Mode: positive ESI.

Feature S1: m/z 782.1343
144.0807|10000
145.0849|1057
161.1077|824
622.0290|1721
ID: Low-mass fragments fit 161.1077 C10H13N2+, 144.0807 C10H10N+. RT 0.7 min.

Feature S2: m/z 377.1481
115.9611|327
120.0824|345
131.9851|384
133.9708|598
172.0872|1665 C10H10N3+
186.1078|410
190.0982|559 C10H12N3O+ (C7H9NO5 lost)
198.0689|541
200.0817|848 C11H10N3O+ (C6H11NO5 lost)
216.0766|1306 C11H10N3O2+ (C6H11NO4 lost)
231.1205|325
243.0879|10000
244.0928|1100
285.1028|309
310.1120|314
313.2184|309
333.1502|302
377.1498|1378 precursor
ID: [M+H]+ of C17H20N4O6, probably Riboflavin, Cc1cc2nc3c(=O)[nH]c(=O)nc-3n(CC(O)C(O)C(O)CO)c2cc1C. RT 0.7 min.
Chance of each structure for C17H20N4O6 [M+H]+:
Riboflavin, Cc1cc2nc3c(=O)[nH]c(=O)nc-3n(CC(O)C(O)C(O)CO)c2cc1C 0.89
other 0.11

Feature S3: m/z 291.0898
107.0542|530
108.0496|676
111.0440|1234 C6H7O2+ (C9H8O4 lost)
119.0523|927
120.0814|737
123.0445|5825 C7H7O2+ (C8H8O4 lost)
124.0483|1083
131.0502|676 C9H7O+ (C6H8O5 lost)
133.0697|586
137.0271|1206
139.0392|10000 C7H7O3+ (C8H8O3 lost)
140.0444|1334
143.0504|1251
147.0445|3965 C9H7O2+ (C6H8O4 lost)
150.0615|530
151.0394|569 C8H7O3+ (C7H8O3 lost)
153.0526|637
161.0574|2362
163.0338|1345
179.0664|1262
189.0572|921
190.0929|609
192.1039|598
205.0407|564
205.0917|882
207.0656|2942 C11H11O4+ (C4H4O2 lost)
278.0490|530
289.1467|821
ID: Tentatively epicatechin, Oc1cc(O)c2c(c1)OC(c1ccc(O)c(O)c1)C(O)C2 (C15H14O6, [M+H]+). This scan alone may not settle the call. RT 0.7 min.
Chance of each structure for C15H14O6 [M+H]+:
epicatechin, Oc1cc(O)c2c(c1)OC(c1ccc(O)c(O)c1)C(O)C2 0.54
3`,4,4`,5,7-Pentahydroxyflavan, Oc1cc(O)c2c(c1)OC(c1ccc(O)c(O)c1)CC2O 0.22
other 0.24

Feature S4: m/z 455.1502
107.0505|1443
108.0516|546
147.0421|598
176.1144|412
178.0848|500
181.0644|608 C13H9O+
183.9940|448
188.0676|438
197.0631|572
199.0141|608
199.0766|10000 C13H11O2+
239.0673|845
255.0645|1643 C15H11O4+
256.0765|613
267.0617|659
269.0819|453 C16H13O4+ (C12H10O2 lost)
291.0999|577 C19H15O3+ (C9H8O3 lost)
302.0728|417
311.0870|572
319.8318|495
335.1777|433
349.1069|840 C21H17O5+ (C7H6O lost)
356.1222|536
361.0998|546
401.1866|443
407.3371|417
431.1201|443
452.2038|433
ID: C28H23O6+; most likely C28H22O6 as [M+H]+. No structure assigned. RT 1.0 min.
Chance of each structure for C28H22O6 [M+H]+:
Pallidol, Oc1ccc(C2c3c(O)cc(O)cc3C3C(c4ccc(O)cc4)c4c(O)cc(O)cc4C23)cc1 0.28
epsilon-viniferin, Oc1ccc(C=Cc2cc(O)cc3c2C(c2cc(O)cc(O)c2)C(c2ccc(O)cc2)O3)cc1 0.06
Oc1ccc(C=Cc2cc(O)cc3c2C(c2ccc(O)cc2O)C(c2ccc(O)cc2)O3)cc1 0.05
other 0.61

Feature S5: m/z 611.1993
149.0979|611
153.0162|2301
171.0331|584
171.0493|631 C4H11O7+
177.0558|1432 C10H9O3+
179.0331|584 C9H7O4+
195.0264|1418
196.0263|557
216.1434|577
245.0401|604
303.0872|10000 C16H15O6+
303.1702|523
304.0914|1901
305.0970|869
323.1395|584
350.1555|598
364.1181|523
367.9908|570
389.0659|523
404.0325|550
478.8935|584
488.2533|523
510.1285|584
ID: [M+H]+ of C28H34O15; probably Hesperidin, COc1ccc(C2CC(=O)c3c(O)cc(OC4OC(COC5OC(C)C(O)C(O)C5O)C(O)C(O)C4O)cc3O2)cc1O or a near isomer. This scan alone may not settle the call. RT 1.7 min.
Chance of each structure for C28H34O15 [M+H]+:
Hesperidin, COc1ccc(C2CC(=O)c3c(O)cc(OC4OC(COC5OC(C)C(O)C(O)C5O)C(O)C(O)C4O)cc3O2)cc1O 0.08
Neohesperidin, COc1ccc(C2CC(=O)c3c(O)cc(OC4OC(CO)C(O)C(O)C4OC4OC(C)C(O)C(O)C4O)cc3O2)cc1O 0.07
COc1cc(O)cc(C2CC(=O)c3c(O)cc(OC4OC(CO)C(O)C(O)C4OC4OC(C)C(O)C(O)C4O)cc3O2)c1 0.06
COc1ccc(C2CC(=O)c3c(O)cc(OC4OC(C)C(O)C(O)C4OC4OC(CO)C(O)C(O)C4O)cc3O2)cc1O 0.05
COc1ccc(C=CC(=O)c2c(O)cc(OC3OC(CO)C(O)C(O)C3OC3OC(C)C(O)C(O)C3O)cc2O)cc1O 0.03
other 0.71

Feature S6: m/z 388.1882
105.0726|537
107.0463|486
109.0800|368
112.0857|561
133.0641|5781 C9H9O+
137.0688|476
149.0615|451
151.0424|627
163.0752|805 C10H11O2+
165.0554|588 C9H9O3+
167.0673|490 C4H11N2O5+
173.0608|927 C11H9O2+
174.0568|354
179.0730|495
190.0841|537
191.0699|10000 C11H11O3+ (C9H15N3O2 lost)
192.0726|1759
193.0792|407
208.0945|681
209.0826|400
216.0685|398
233.0937|849
286.1046|451
311.1226|754
353.1501|1137 C20H21N2O4+ (H2O + NH3 lost)
354.1547|525
371.1593|678 C20H23N2O5+ (NH3 lost)
388.1854|3975 precursor
ID: C20H26N3O5+; most likely C20H25N3O5 as [M+H]+. No structure assigned. RT 1.8 min.

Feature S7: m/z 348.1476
107.0478|2217 C5H5N3+•
108.0539|941
127.0380|483
133.0708|607
136.0613|10000 C5H6N5+
137.0601|823 C8H9O2+
165.0083|526
165.0391|477
191.1273|626
199.0932|477
200.9265|477
235.9217|489
240.0942|576
241.1131|508
242.0501|520
242.1031|1957 C12H12N5O+ (C7H6O lost)
243.0918|972 C17H11N2+ (C2H7N3O2 lost)
244.0947|489
245.1570|508
247.9146|817
259.0573|477
259.1455|681
266.0504|526
270.9414|477
303.1790|594
342.0758|483
346.1741|489
348.1512|483
ID: Tentative composition C19H18N5O2+. This scan alone may not settle the call. RT 1.8 min.

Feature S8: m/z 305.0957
121.0988|533
127.0082|506
138.0938|490
140.0670|587
156.0698|484
167.0972|430
173.0683|457
177.0571|419
180.0984|1154
187.0241|593
201.0034|506
214.0733|495
218.8903|511
220.8646|424
227.8738|468
231.0945|587
243.0871|724
247.0903|604
257.0698|441 C17H9N2O+ (CH4O2 lost)
257.1256|468
259.0854|10000 C17H11N2O+ (CH2O2 lost)
260.0900|2405
263.9034|822
277.0944|3188
278.0914|648
281.9076|441
292.0656|424
305.0942|887 precursor
ID: C18H13N2O3+; most likely C18H12N2O3 as [M+H]+. No structure assigned. This scan alone may not settle the call. RT 1.8 min.
Chance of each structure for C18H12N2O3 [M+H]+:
O=C(O)c1cc2c([nH]c3ccccc32)c(-c2ccc(O)cc2)n1 0.34
O=C(O)c1cc2c([nH]c3ccccc32)c(-c2cccc(O)c2)n1 0.09
6-phenoxy-9H-pyrido[3,4-b]indole-3-carboxylic acid, O=C(O)c1cc2c(cn1)[nH]c1ccc(Oc3ccccc3)cc12 0.03
other 0.54

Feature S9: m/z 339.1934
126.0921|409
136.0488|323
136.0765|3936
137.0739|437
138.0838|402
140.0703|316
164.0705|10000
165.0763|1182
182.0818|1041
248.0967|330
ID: Ranked ion formulas (unconfirmed): C17H27N2O5+ (score 0.49, explains 67%). Low-mass fragments fit 136.0765 C8H10NO+. RT 2.0 min.

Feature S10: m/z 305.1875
95.0845|757
108.0803|597 C7H10N+ (C10H15NO3 lost)
120.0804|409 C8H10N+ (C9H15NO3 lost)
121.0873|821
124.0794|1600
138.0933|1888
162.0924|392
166.0878|573
180.1021|10000 C10H14NO2+ (C7H11NO lost)
181.1079|897
182.1109|409
218.1761|360
231.1200|385
245.1651|1569 C15H21N2O+ (C2H4O2 lost)
ID: C17H25N2O3+; most likely C17H24N2O3 as [M+H]+. No structure assigned. This scan alone may not settle the call. RT 2.1 min.

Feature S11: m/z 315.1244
103.0534|468 C8H7+
105.0698|2391 C8H9+
107.0498|3928 C7H7O+
121.0667|641
123.0439|4648 C7H7O2+ (C11H12O3 lost)
124.0510|646
131.0481|388
133.0652|10000 C9H9O+ (C9H10O4 lost)
134.0682|739
137.0578|600
145.0652|5415 C10H9O+ (C8H10O4 lost)
147.0744|596
149.0591|2124 C9H9O2+ (C9H10O3 lost)
155.0594|518
160.0546|381
161.0603|1267 C10H9O2+ (C8H10O3 lost)
163.0732|525
165.0541|742 C9H9O3+ (C9H10O2 lost)
175.0764|767 C11H11O2+ (C7H8O3 lost)
177.0569|714
203.0696|479 C12H11O3+ (C6H8O2 lost)
233.0984|929
251.1086|570
261.0905|895 C18H13O2+ (3 H2O lost)
264.0786|949
265.0741|399
277.0826|404
279.1013|539 C18H15O3+ (2 H2O lost)
ID: [M+H]+ of C18H18O5; a weak lead is 6-Hydroxyenterolactone, O=C1OCC(Cc2cccc(O)c2)C1Cc1cc(O)ccc1O or something close to it. Likely class: Furanoid lignans. RT 2.4 min.
Chance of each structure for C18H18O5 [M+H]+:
5-Hydroxyenterolactone, O=C1OCC(Cc2cccc(O)c2)C1Cc1cc(O)cc(O)c1 0.26
4'-Hydroxyenterolactone, O=C1OCC(Cc2ccc(O)c(O)c2)C1Cc1cccc(O)c1 0.10
4-Hydroxyenterolactone, O=C1OCC(Cc2cccc(O)c2)C1Cc1ccc(O)c(O)c1 0.08
6'-Hydroxyenterolactone, O=C1OCC(Cc2cc(O)ccc2O)C1Cc1cccc(O)c1 0.04
6-Hydroxyenterolactone, O=C1OCC(Cc2cccc(O)c2)C1Cc1cc(O)ccc1O 0.04
other 0.48

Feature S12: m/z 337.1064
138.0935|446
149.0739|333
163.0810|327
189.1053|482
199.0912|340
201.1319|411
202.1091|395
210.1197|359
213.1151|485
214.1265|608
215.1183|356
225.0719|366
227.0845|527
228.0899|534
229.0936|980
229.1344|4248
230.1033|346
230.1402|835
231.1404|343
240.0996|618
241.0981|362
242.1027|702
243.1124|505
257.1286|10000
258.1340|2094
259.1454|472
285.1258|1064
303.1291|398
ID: Ion formula C18H18NaO5+; adduct and structure open. This ion alone may not settle the call. RT 2.4 min.

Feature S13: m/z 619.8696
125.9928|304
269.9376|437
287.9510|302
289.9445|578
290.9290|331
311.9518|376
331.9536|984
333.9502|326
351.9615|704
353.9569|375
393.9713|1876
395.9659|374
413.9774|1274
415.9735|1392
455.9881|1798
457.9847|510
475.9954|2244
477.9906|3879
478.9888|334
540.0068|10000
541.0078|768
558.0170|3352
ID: Likely inorganic or metal-containing ion. RT 2.4 min.

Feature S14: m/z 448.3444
135.1180|310
147.0846|878
147.1181|660
159.1193|317
161.0945|301
161.1307|2717
163.1152|308
165.0890|1638
243.0979|341
255.2106|3008 C19H27+ (C8H19NO4 lost)
256.2151|949
273.2219|10000 C19H29O+ (C8H17NO3 lost)
274.2252|2230
325.2514|384
395.3009|563
401.3045|1852 C26H41O3+ (CH5NO lost)
402.3130|779
412.3253|822
413.3056|1499 C27H41O3+ (H2O + NH3 lost)
414.2997|336
430.3364|878
ID: Ion formula C27H46NO4+; adduct and structure open. This scan alone may not settle the call. RT 2.5 min.

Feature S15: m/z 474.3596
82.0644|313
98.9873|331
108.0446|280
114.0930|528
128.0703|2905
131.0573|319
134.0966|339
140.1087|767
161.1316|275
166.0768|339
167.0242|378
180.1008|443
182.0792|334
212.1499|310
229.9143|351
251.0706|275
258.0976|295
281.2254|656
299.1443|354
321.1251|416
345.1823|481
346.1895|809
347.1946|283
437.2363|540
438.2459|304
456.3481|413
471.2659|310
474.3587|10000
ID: Tentative composition C29H48NO4+. RT 2.6 min.

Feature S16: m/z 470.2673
126.0911|615 C7H12NO+
166.0857|566 C9H12NO2+
180.1040|671
194.0848|340
272.1553|535
285.1639|371
303.1680|384
344.1722|543
345.1260|413
345.1801|10000 C19H25N2O4+ (C7H11NO lost)
346.1824|2240
347.1825|591
367.1491|454
470.2652|4253 precursor
ID: Tentative composition C26H36N3O5+. Possibly formed in the source. RT 2.6 min.

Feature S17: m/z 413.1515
107.0492|1238 C7H7O+
146.0589|353
248.1073|930 C17H14NO+ (C8H7NO3 lost)
252.1046|322
261.1025|1267 C17H13N2O+ (C8H8O3 lost)
262.1017|326
294.1125|743 C18H16NO3+ (C7H5NO lost)
354.1352|326
367.1436|10000 C24H19N2O2+ (CH2O2 lost)
368.1484|1617
369.1530|514
413.1508|7271 precursor
ID: C25H21N2O4+; most likely C25H20N2O4 as [M+H]+. No structure assigned. RT 2.7 min.

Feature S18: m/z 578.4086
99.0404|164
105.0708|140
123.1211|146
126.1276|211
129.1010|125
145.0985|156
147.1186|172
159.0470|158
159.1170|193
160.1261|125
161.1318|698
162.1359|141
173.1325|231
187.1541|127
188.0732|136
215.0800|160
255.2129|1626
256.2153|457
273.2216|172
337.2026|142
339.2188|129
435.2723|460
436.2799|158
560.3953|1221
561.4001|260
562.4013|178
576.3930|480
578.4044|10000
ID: Tentative composition C33H56NO7+. RT 2.8 min.

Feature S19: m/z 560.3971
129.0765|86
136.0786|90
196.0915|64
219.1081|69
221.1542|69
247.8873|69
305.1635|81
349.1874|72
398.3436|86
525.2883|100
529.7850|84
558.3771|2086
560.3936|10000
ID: Tentative composition C33H54NO6+. This ion alone may not settle the call. RT 2.8 min.

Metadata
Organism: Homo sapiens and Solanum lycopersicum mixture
Mass spectrometer: maXis
Run details: extract: 70/30 methanol/water, SPE Oasis HLB; serum percent: 0; material: mixture of human serum (NIST SRM 1950), human fecal extracts and tomato seedling extract
Project: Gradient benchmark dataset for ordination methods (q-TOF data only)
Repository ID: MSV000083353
